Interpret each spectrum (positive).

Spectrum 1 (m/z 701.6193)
    665.6021/1.000 <C44H77N2O2+ (2 H2O lost)>
    384.3267/0.866 <C26H42NO+>
    701.6150/0.748 <C44H81N2O4+ precursor>
    665.5707/0.707 <C44H75NO3+•>
    401.3569/0.533
    683.6321/0.295
    403.3635/0.146
    105.0688/0.099
    355.2970/0.091 <C20H39N2O3+>
    404.2595/0.065
    298.2793/0.056
    172.1326/0.042 <C9H18NO2+>
    683.5604/0.042
-> Tentatively CCCCCCC(O)CCCCCCCCCCC(=O)NCc1cccc(CNC(=O)CCCCCCCCCCC(O)CCCCCC)c1 or a related isomer (C44H80N2O4, [M+H]+). Class: Fatty Acyls. Confidence 0.50. Elutes at 443 s.
Structure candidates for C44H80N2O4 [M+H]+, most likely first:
CCCCCCC(O)CCCCCCCCCCC(=O)NCc1cccc(CNC(=O)CCCCCCCCCCC(O)CCCCCC)c1 0.50
CCCCCCC(O)CCCCCCCCCCC(=O)NCc1ccc(CNC(=O)CCCCCCCCCCC(O)CCCCCC)cc1 0.05
other 0.45

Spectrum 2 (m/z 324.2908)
    307.2642/1.000 <C20H35O2+ (NH3 lost)>
    95.0868/0.829 <C7H11+>
    81.0719/0.772
    67.0567/0.440
    109.1024/0.389 <C8H13+>
    324.2935/0.238 <C20H38NO2+ precursor>
    289.2545/0.201 <C20H33O+ (H2O + NH3 lost)>
    55.0567/0.153
    79.0561/0.153
    123.1176/0.152 <C9H15+>
    93.0707/0.139 <C7H9+>
    135.1179/0.137 <C10H15+ (C10H23NO2 lost)>
    121.1026/0.128 <C9H13+>
    107.0872/0.123
    69.0721/0.115
    306.2838/0.098
    97.1023/0.097 <C7H13+>
    83.0870/0.096 <C6H11+>
    113.0964/0.091 <C7H13O+>
    125.0972/0.088 <C8H13O+ (C12H25NO lost)>
    161.1300/0.087
    271.2393/0.081
    91.0552/0.077 <C7H7+>
    133.1014/0.076 <C10H13+ (C10H25NO2 lost)>
    137.1331/0.076 <C10H17+ (C10H21NO2 lost)>
    279.2720/0.068
    251.2055/0.066
    85.1030/0.066
    55.0222/0.064
    43.0579/0.063
    131.0849/0.060 <C10H11+ (C10H27NO2 lost)>
    151.1474/0.060 <C11H19+ (C9H19NO2 lost)>
    105.0705/0.059 <C8H9+>
    149.1343/0.059
    97.0655/0.057 <C6H9O+>
    175.1499/0.055 <C13H19+ (C7H19NO2 lost)>
-> C20H38NO2+; most likely C20H34O2 as [M+NH4]+. No structure assigned. Confidence 0.84. Elutes at 452 s.

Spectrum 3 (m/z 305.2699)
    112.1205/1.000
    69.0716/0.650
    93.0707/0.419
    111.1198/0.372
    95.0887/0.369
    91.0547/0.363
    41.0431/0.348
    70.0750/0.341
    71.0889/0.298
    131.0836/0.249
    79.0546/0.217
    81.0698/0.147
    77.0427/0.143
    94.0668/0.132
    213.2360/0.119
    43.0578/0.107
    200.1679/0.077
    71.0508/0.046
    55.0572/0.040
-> Low-mass fragments fit 93.0707 C7H9+, 91.0547 C7H7+, 81.0698 C6H9+, 79.0546 C6H7+. Elutes at 452 s.

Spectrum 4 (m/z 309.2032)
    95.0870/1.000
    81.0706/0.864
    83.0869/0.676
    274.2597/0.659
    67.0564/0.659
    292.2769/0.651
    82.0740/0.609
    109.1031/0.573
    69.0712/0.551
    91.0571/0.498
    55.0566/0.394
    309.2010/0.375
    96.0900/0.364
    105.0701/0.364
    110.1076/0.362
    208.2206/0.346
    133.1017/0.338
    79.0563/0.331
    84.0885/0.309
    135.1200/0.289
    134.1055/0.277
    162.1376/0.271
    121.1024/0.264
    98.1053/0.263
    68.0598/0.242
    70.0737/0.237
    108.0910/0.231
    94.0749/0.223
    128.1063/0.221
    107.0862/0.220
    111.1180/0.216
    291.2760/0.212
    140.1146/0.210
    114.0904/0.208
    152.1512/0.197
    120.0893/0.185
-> Ion formula C16H30NaO4+; adduct and structure open. This ion alone may not settle the call. Elutes at 453 s.

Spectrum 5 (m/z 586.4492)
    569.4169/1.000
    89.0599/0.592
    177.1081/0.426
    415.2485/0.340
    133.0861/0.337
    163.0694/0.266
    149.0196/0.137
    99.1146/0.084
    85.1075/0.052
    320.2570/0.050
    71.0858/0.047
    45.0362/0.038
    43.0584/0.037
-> C29H64NO10+; most likely C29H60O10 as [M+NH4]+. No structure assigned. Elutes at 454 s.

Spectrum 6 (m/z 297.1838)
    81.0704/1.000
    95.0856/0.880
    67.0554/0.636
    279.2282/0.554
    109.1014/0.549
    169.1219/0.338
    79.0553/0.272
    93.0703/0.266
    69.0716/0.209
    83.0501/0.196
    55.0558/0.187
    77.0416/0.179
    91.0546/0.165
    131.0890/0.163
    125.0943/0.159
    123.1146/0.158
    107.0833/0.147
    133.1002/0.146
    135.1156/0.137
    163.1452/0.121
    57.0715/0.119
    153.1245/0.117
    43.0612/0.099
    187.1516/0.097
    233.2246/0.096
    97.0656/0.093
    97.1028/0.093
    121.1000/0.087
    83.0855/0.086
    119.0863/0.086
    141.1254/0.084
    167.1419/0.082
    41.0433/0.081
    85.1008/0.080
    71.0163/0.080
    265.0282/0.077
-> Low-mass fragments fit 119.0863 C9H11+, 109.1014 C8H13+, 95.0856 C7H11+, 93.0703 C7H9+, 91.0546 C7H7+, 85.1008 C6H13+, 83.0855 C6H11+, 83.0501 C5H7O+, 81.0704 C6H9+, 79.0553 C6H7+, 67.0554 C5H7+. Candidate ion formulas, none certain: C20H25O2+ 0.33. Elutes at 455 s.

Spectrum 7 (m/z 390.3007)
    133.0656/1.000 <C9H9O+>
    107.0513/0.701
    163.0758/0.613 <C10H11O2+>
    147.0815/0.472 <C10H11O+>
    181.0885/0.423 <C13H11N+•>
    105.0713/0.403 <C8H9+>
    390.2979/0.401 <C24H40NO3+ precursor>
    151.1124/0.335 <C10H15O+>
    173.0813/0.316
    145.0634/0.305
    123.1178/0.285 <C9H15+>
    81.0707/0.275 <C6H9+>
    121.0647/0.273 <C8H9O+>
    373.1888/0.200
    170.1535/0.179 <C10H20NO+>
    91.0555/0.178 <C7H7+>
    135.0818/0.154 <C9H11O+>
    79.0563/0.140
    155.0708/0.140 <C8H11O3+>
    207.1005/0.132 <C12H15O3+ (C12H25N lost)>
    119.0875/0.118
    83.0526/0.117
    159.0812/0.094 <C11H11O+>
    93.0710/0.092 <C7H9+>
    111.0431/0.087 <C6H7O2+>
    119.0493/0.086 <C8H7O+>
    267.0056/0.082
    95.0860/0.077 <C7H11+>
    223.1318/0.075 <C13H19O3+ (C11H21N lost)>
    249.1485/0.066 <C15H21O3+ (C9H19N lost)>
    165.0900/0.064
    193.1581/0.064 <C13H21O+ (C11H19NO2 lost)>
    153.1407/0.062
    109.1038/0.061
    107.0894/0.061
    171.0791/0.060
-> Ion formula probably C24H40NO3+. Confidence 0.89. Elutes at 455 s.

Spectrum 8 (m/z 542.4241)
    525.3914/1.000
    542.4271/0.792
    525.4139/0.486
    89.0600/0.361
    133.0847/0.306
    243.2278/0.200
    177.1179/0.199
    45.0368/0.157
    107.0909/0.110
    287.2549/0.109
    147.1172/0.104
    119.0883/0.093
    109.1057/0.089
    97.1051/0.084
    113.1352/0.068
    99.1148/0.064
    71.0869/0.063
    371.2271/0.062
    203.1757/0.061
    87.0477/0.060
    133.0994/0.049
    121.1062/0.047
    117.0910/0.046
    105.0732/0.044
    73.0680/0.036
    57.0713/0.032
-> Ion formula C27H60NO9+; adduct and structure open. This scan alone may not settle the call. Elutes at 455 s.

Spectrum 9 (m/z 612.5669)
    280.2639/1.000 <C18H34NO+>
    298.2727/0.847 <C18H36NO2+>
    263.2366/0.361 <C18H31O+>
    245.2274/0.161 <C18H29+>
    281.2467/0.140
    156.1386/0.092 <C9H18NO+>
    172.1331/0.074 <C9H18NO2+>
    165.1629/0.045 <C12H21+>
    155.1066/0.042 <C9H15O2+>
    149.1319/0.037
    97.1019/0.037
    279.2300/0.037
    128.1099/0.036
    163.1509/0.035
    179.1775/0.035
    147.1194/0.033
    161.1329/0.032
    123.1165/0.031
-> Ion formula probably C36H74N3O4+. This ion alone may not settle the call. Confidence 0.89. Elutes at 457 s.

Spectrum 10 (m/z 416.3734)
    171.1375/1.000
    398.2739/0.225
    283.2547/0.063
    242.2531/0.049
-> Candidate ion formulas, none certain: C24H50NO4+ 0.51. Elutes at 457 s.

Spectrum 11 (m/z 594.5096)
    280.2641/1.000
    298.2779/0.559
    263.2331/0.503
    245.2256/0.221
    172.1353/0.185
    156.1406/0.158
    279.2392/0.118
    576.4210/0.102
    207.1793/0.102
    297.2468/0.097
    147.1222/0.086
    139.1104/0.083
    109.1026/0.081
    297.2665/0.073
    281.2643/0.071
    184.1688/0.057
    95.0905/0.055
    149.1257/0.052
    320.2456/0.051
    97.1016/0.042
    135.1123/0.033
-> A weak lead: Cer 36:3;O4, C36H67NO5, [M+H]+. Much of the strong signal is not assigned to this ion. Elutes at 457 s.

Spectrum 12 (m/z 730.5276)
    348.2914/1.000 <C22H38NO2+>
    320.2556/0.839 <C15H34N3O4+>
    280.2661/0.701 <C18H34NO+>
    298.2745/0.665 <C18H36NO2+>
    433.2535/0.662
    320.2639/0.629 <C14H34N5O3+>
    698.3842/0.354
    308.2885/0.323
    256.2639/0.322 <C16H34NO+>
    433.3081/0.314
    263.2356/0.299
    405.2935/0.270 <C27H37N2O+>
    713.4492/0.268
    695.4181/0.265
    245.2258/0.262 <C18H29+>
    433.2205/0.209
    433.2983/0.209 <C27H37N4O+>
    433.3438/0.209 <C26H45N2O3+>
    147.0847/0.203
    398.3140/0.201 <C20H40N5O3+>
    387.2599/0.198
    348.2805/0.188
    195.0722/0.187
    119.0879/0.183
    321.2514/0.180 <C14H33N4O4+>
    695.4572/0.177
    308.3065/0.176 <C19H38N3+>
    677.4689/0.174
    433.2852/0.139
    324.2927/0.121 <C20H38NO2+>
    291.2738/0.114 <C14H35N4O2+>
    405.2354/0.101 <C20H31N5O4+•>
    155.1059/0.042
-> Ion formula probably C44H68N5O4+. Confidence 0.69. Elutes at 458 s.
Structure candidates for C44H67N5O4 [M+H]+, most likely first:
Ibrexafungerp, CC(C)C(C)C1(C)CCC2(C)C3CCC4C5(COCC4(C)C(OCC(C)(N)C(C)(C)C)C(n4ncnc4-c4ccncc4)C5)C3=CCC2(C)C1C(=O)O 0.24
other 0.76

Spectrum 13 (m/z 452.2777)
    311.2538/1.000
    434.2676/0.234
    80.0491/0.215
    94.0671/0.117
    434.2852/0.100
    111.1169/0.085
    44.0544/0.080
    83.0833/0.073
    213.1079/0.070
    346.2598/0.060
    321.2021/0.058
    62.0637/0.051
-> Ion formula C21H43NO7P+; adduct and structure open. This scan alone may not settle the call. Elutes at 459 s.

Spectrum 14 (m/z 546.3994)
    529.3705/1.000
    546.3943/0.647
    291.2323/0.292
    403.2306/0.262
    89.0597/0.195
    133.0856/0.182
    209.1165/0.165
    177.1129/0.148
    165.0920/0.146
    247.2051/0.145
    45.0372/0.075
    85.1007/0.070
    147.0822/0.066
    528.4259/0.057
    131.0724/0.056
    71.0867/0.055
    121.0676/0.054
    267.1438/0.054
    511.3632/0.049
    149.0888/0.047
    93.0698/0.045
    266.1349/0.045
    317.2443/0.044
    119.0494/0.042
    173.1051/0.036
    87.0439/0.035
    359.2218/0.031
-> Precursor loses NH3 to 529.3705. Low-mass fragments fit 89.0597 C4H9O2+, 85.1007 C6H13+, 71.0867 C5H11+. Elutes at 460 s.

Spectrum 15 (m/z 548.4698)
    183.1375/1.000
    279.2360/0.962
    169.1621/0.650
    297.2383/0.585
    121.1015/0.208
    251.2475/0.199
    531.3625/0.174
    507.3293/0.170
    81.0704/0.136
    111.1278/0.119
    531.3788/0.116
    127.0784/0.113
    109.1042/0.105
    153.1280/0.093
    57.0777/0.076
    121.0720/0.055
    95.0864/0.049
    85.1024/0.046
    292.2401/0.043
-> Low-mass fragments fit 121.1015 C9H13+, 81.0704 C6H9+. Elutes at 462 s.

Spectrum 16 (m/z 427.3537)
    240.2312/1.000 <C15H30NO+ (C9H17NO3 lost)>
    258.2442/0.215 <C15H32NO2+ (C9H15NO2 lost)>
    230.2484/0.177 <C14H32NO+ (C10H15NO3 lost)>
    170.1242/0.101
    427.3575/0.071 <C24H47N2O4+ precursor>
    72.0481/0.055
    410.3192/0.044
    147.1115/0.042
    142.1261/0.031
-> Ion formula probably C24H47N2O4+. Confidence 0.78. Elutes at 463 s.

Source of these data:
Source given for the study: unidentified soil organisms
Instrument: TripleTOF 5600
Study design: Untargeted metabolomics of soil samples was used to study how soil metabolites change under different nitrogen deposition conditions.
Sample metadata: material: soil; method: positive mode, TripleTOF 5600
Dataset: Nitrogen deposition soil samples
